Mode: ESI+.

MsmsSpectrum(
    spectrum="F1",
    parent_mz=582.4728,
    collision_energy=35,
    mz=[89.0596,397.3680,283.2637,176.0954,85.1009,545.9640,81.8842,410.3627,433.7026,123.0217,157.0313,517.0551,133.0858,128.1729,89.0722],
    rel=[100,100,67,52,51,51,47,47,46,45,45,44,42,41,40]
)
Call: Best ion formula, uncertain: C34H64NO6+. A better scan would help confirm this. The spectrum may be mixed. RT = 210 s

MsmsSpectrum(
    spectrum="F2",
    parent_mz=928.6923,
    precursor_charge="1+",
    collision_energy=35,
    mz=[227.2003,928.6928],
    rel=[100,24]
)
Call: Best ion formula, uncertain: C48H98NO15+. A better scan would help confirm this. (p = 0.69). RT = 210 s.
Ranked candidates for C48H94O15 [M+NH4]+: CCCCCCCCCCCC(=O)OCCOCCOCCOCCOCCOCCOCCOCCOCCOCCOCCOCCOC(=O)CCCCCCCCCCC 0.26; none of these 0.74
Peak assignments: 227.2003: C14H27O2+; 928.6928: C48H98NO15+ precursor

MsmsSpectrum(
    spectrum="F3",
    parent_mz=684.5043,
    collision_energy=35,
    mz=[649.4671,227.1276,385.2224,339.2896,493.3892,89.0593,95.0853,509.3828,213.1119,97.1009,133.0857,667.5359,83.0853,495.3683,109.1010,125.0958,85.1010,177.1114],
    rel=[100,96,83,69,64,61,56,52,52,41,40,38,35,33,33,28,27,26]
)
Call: Formula candidates: C38H70NO9+, score 0.86. If C38H70NO9+: main product ions: 649.4671 C38H65O8+, 509.3828 C30H53O6+, 495.3683 C29H51O6+, 493.3892 C30H53O5+, 385.2224 C20H33O7+, 339.2896 C21H39O3+, 227.1276 C12H19O4+, 213.1119 C11H17O4+, 125.0958 C8H13O+, 109.1010 C8H13+, 97.1009 C7H13+, 95.0853 C7H11+, 85.1010 C6H13+, 83.0853 C6H11+. Precursor loses H2O + NH3 to 649.4671. The spectrum may be mixed. RT = 210 s

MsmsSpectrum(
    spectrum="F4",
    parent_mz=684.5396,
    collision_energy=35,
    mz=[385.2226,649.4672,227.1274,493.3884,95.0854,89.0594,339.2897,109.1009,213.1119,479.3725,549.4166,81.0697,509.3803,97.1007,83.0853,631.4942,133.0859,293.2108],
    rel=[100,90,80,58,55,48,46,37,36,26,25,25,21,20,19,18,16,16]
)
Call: Fragments with one fitting formula: 133.0859 C6H13O3+, 109.1009 C8H13+, 97.1007 C7H13+, 95.0854 C7H11+, 89.0594 C4H9O2+, 83.0853 C6H11+, 81.0697 C6H9+. The spectrum may be mixed. RT = 211 s

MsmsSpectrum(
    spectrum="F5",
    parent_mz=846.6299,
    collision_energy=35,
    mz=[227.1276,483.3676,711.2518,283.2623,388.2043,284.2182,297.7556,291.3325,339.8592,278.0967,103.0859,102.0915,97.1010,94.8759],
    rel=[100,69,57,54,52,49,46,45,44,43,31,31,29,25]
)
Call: Fragments with one fitting formula: 103.0859 C4H11N2O+, 102.0915 C5H12NO+, 97.1010 C7H13+. RT = 213 s

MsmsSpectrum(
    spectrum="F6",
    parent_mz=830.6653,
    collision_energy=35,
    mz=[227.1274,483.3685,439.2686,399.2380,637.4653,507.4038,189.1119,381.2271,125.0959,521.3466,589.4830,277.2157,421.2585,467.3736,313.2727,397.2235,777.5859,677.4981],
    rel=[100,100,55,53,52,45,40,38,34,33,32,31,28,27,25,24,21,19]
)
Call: Fragments with one fitting formula: 125.0959 C8H13O+. RT = 213 s

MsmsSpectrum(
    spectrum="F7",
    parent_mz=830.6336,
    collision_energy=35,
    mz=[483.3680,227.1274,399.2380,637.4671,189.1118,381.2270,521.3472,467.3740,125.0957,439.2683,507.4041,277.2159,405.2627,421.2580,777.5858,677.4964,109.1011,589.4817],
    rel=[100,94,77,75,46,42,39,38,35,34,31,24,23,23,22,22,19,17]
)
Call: Best ion formula, uncertain: C46H88NO11+. RT = 215 s.
Peak assignments: 109.1011: C8H13+; 125.0957: C8H13O+; 189.1118: C9H17O4+; 227.1274: C12H19O4+; 277.2159: C18H29O2+; 381.2270: C21H33O6+; 399.2380: C21H35O7+; 405.2627: C24H37O5+; 421.2580: C24H37O6+; 439.2683: C24H39O7+; 483.3680: C28H51O6+; 507.4041: C31H55O5+; 777.5858: C46H81O9+

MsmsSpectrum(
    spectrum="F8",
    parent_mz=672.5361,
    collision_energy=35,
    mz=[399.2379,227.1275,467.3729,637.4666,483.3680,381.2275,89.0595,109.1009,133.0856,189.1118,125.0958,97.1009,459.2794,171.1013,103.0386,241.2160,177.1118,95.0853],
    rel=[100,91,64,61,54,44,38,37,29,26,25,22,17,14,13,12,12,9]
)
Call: Fragments with one fitting formula: 171.1013 C9H15O3+, 133.0856 C6H13O3+, 125.0958 C8H13O+, 109.1009 C8H13+, 103.0386 C4H7O3+, 97.1009 C7H13+, 95.0853 C7H11+, 89.0595 C4H9O2+. The spectrum may be mixed. RT = 215 s

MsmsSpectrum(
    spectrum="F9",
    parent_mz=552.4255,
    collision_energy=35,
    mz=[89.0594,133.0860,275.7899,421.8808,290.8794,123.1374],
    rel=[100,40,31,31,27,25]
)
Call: Best ion formula, uncertain: C32H58NO6+. (p = 0.50). RT = 215 s

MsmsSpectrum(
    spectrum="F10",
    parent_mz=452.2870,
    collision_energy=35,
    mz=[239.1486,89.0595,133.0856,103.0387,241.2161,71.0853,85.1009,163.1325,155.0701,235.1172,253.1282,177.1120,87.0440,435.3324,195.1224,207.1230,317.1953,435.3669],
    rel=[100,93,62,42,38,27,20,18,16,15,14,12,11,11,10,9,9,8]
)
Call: Fragments with one fitting formula: 163.1325 C8H19O3+, 155.0701 C8H11O3+, 133.0856 C6H13O3+, 103.0387 C4H7O3+, 89.0595 C4H9O2+, 87.0440 C4H7O2+, 85.1009 C6H13+, 71.0853 C5H11+. The spectrum may be mixed. RT = 216 s

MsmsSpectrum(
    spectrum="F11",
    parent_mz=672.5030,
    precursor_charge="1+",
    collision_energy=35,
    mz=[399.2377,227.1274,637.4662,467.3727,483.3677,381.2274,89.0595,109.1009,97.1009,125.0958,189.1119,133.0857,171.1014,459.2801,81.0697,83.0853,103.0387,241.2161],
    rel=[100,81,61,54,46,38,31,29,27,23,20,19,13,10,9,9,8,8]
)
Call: Best ion formula, uncertain: C37H70NO9+. RT = 216 s.
Peak assignments: 81.0697: C6H9+; 83.0853: C6H11+; 97.1009: C7H13+; 103.0387: C4H7O3+; 109.1009: C8H13+; 125.0958: C8H13O+; 171.1014: C9H15O3+; 189.1119: C9H17O4+; 227.1274: C12H19O4+; 241.2161: C15H29O2+; 399.2377: C21H35O7+; 467.3727: C28H51O5+; 483.3677: C28H51O6+; 637.4662: C37H65O8+

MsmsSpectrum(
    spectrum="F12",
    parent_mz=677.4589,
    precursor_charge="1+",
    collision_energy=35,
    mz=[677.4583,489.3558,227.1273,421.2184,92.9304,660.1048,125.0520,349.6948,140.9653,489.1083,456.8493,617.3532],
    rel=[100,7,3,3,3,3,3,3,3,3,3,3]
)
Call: Best ion formula, uncertain: C37H66NaO9+. Another ion of the same compound would help confirm this. RT = 217 s

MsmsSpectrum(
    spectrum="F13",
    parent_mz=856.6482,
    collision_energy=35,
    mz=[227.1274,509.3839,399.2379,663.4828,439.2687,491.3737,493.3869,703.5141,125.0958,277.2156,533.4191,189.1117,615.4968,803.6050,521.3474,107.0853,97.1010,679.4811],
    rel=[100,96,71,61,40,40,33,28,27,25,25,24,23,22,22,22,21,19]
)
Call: Best ion formula, uncertain: C48H90NO11+. RT = 218 s.
Peak assignments: 97.1010: C7H13+; 107.0853: C8H11+; 125.0958: C8H13O+; 189.1117: C9H17O4+; 227.1274: C12H19O4+; 277.2156: C18H29O2+; 399.2379: C21H35O7+; 439.2687: C24H39O7+; 491.3737: C30H51O5+; 493.3869: C30H53O5+; 509.3839: C30H53O6+; 533.4191: C33H57O5+

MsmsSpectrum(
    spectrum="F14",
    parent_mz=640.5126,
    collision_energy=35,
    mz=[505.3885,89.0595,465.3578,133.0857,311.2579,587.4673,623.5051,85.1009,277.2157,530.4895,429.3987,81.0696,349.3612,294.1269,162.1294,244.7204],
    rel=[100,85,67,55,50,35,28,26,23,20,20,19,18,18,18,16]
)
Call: Likely formula C37H66O7 ([M+NH4]+, ion C37H70NO7+). A better scan would help confirm this. (p = 0.84). RT = 218 s.
Peak assignments: 81.0696: C6H9+; 85.1009: C6H13+; 277.2157: C18H29O2+; 311.2579: C19H35O3+; 465.3578: C28H49O5+; 587.4673: C37H63O5+

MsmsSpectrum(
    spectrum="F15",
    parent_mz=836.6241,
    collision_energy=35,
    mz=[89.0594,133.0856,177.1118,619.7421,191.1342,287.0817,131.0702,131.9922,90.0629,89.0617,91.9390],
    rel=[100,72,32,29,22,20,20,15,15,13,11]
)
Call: Fragments with one fitting formula: 133.0856 C6H13O3+, 131.0702 C6H11O3+, 89.0594 C4H9O2+. The spectrum may be mixed. RT = 219 s

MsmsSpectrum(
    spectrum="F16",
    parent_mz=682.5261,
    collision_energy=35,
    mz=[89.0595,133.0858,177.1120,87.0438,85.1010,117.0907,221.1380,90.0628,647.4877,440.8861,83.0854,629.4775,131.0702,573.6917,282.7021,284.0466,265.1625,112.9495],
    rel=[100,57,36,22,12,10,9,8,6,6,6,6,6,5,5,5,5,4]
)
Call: Formula candidates: C39H72NO8+, score 0.40. Fragments with one fitting formula: 133.0858 C6H13O3+, 131.0702 C6H11O3+, 117.0907 C6H13O2+, 89.0595 C4H9O2+, 87.0438 C4H7O2+, 85.1010 C6H13+, 83.0854 C6H11+. RT = 220 s

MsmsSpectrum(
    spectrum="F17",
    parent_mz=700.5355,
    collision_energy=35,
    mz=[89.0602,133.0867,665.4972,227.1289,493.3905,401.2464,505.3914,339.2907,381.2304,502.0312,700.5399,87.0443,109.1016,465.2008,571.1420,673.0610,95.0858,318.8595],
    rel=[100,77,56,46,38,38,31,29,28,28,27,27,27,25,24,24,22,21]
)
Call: Precursor loses H2O + NH3 to 665.4972. Fragments with one fitting formula: 95.0858 C7H11+, 87.0443 C4H7O2+. RT = 221 s

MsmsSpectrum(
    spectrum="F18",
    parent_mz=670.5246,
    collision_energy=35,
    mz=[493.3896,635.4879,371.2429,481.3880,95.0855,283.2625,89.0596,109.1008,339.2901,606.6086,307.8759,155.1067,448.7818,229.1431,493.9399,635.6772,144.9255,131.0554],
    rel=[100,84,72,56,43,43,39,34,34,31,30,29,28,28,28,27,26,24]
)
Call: Best ion formula, uncertain: C38H72NO8+. (p = 0.66). RT = 222 s.
Peak assignments: 95.0855: C7H11+; 109.1008: C8H13+; 155.1067: C9H15O2+; 229.1431: C12H21O4+; 283.2625: C18H35O2+; 339.2901: C24H37N+•; 371.2429: C20H35O6+; 481.3880: C29H53O5+; 635.4879: C38H67O7+

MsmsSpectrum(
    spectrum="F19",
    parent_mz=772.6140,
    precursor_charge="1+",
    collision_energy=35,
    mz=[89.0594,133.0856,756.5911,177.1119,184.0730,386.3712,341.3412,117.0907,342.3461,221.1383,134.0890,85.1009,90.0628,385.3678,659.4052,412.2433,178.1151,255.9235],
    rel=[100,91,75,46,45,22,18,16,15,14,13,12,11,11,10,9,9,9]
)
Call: Fragments with one fitting formula: 133.0856 C6H13O3+, 117.0907 C6H13O2+, 89.0594 C4H9O2+, 85.1009 C6H13+. RT = 223 s

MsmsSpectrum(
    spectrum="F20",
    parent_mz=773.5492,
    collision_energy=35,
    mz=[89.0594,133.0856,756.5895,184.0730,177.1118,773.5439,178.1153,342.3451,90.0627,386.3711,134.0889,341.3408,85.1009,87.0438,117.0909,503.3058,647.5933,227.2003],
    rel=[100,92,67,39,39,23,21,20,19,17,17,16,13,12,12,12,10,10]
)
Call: Fragments with one fitting formula: 133.0856 C6H13O3+, 117.0909 C6H13O2+, 89.0594 C4H9O2+, 87.0438 C4H7O2+, 85.1009 C6H13+. The spectrum may be mixed. RT = 224 s

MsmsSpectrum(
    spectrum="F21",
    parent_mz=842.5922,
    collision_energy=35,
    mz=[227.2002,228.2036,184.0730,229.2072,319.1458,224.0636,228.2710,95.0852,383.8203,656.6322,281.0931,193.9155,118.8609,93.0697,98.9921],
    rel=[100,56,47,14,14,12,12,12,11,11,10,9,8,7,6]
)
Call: Likely formula C46H84NO10P ([M+H]+, ion C46H85NO10P+). A better scan would help confirm this. (p = 0.70). RT = 224 s.
Peak assignments: 93.0697: C7H9+; 95.0852: C7H11+; 184.0730: C5H15NO4P+; 227.2002: C14H27O2+; 281.0931: C14H18O4P+; 319.1458: C18H24O3P+; 656.6322: C44H82NO2+

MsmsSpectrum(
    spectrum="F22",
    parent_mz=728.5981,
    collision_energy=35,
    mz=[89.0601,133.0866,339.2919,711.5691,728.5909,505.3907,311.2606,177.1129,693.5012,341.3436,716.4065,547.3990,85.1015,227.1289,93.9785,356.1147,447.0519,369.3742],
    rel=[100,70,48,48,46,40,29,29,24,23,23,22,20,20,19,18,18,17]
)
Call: Precursor loses NH3 to 711.5691. Fragments with one fitting formula: 85.1015 C6H13+. RT = 225 s

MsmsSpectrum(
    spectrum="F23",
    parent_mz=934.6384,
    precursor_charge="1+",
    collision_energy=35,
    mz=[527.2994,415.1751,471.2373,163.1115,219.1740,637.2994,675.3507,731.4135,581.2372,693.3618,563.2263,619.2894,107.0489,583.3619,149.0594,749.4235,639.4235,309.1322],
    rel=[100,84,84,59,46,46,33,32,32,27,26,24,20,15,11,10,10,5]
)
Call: Tentatively CC(C)(C)c1cc(CCC(=O)OCC(CO)(COC(=O)CCc2cc(C(C)(C)C)c(O)c(C(C)(C)C)c2)COC(=O)CCc2cc(C(C)(C)C)c(O)c(C(C)(C)C)c2)cc(C(C)(C)C)c1O (C56H84O10, [M+NH4]+). (p = 0.53). RT = 225 s.
Ranked candidates for C56H84O10 [M+NH4]+: CC(C)(C)c1cc(CCC(=O)OCC(CO)(COC(=O)CCc2cc(C(C)(C)C)c(O)c(C(C)(C)C)c2)COC(=O)CCc2cc(C(C)(C)C)c(O)c(C(C)(C)C)c2)cc(C(C)(C)C)c1O 0.53; none of these 0.47
Peak assignments: 107.0489: C7H7O+; 149.0594: C9H9O2+; 163.1115: C11H15O+; 219.1740: C15H23O+; 309.1322: C16H21O6+; 415.1751: C23H27O7+; 471.2373: C27H35O7+; 527.2994: C31H43O7+; 581.2372: C32H37O10+; 583.3619: C35H51O7+; 637.2994: C36H45O10+; 639.4235: C39H59O7+; 693.3618: C40H53O10+; 749.4235: C44H61O10+

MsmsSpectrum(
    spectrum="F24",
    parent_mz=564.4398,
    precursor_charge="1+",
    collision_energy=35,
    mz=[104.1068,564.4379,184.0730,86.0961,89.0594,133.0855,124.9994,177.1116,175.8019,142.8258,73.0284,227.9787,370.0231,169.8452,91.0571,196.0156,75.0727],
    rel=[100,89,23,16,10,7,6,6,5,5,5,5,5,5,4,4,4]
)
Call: Likely formula C30H62NO6P ([M+H]+, ion C30H63NO6P+). Likely class: Glycerophospholipids. (p = 0.91). RT = 226 s.
Peak assignments: 73.0284: C3H5O2+; 86.0961: C5H12N+; 104.1068: C5H14NO+; 124.9994: C2H6O4P+; 184.0730: C5H15NO4P+; 564.4379: C30H63NO6P+ precursor

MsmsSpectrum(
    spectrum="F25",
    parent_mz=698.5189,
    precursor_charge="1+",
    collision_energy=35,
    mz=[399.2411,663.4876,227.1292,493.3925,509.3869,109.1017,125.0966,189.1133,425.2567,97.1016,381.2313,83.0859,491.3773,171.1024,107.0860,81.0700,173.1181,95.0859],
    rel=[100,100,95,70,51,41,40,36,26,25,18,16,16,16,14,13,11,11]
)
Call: Best ion formula, uncertain: C39H72NO9+. RT = 227 s

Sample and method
Organism: Homo sapiens
Mass spectrometer: Obitrap ID-X Tribrid
This injection: decomposition stage: Fresh; material: tibial bone; time: 2-10 days (fresh, pre-placement); clinical group: deceased body donor; method: reversed-phase C18, positive ESI, lipidomics
Project: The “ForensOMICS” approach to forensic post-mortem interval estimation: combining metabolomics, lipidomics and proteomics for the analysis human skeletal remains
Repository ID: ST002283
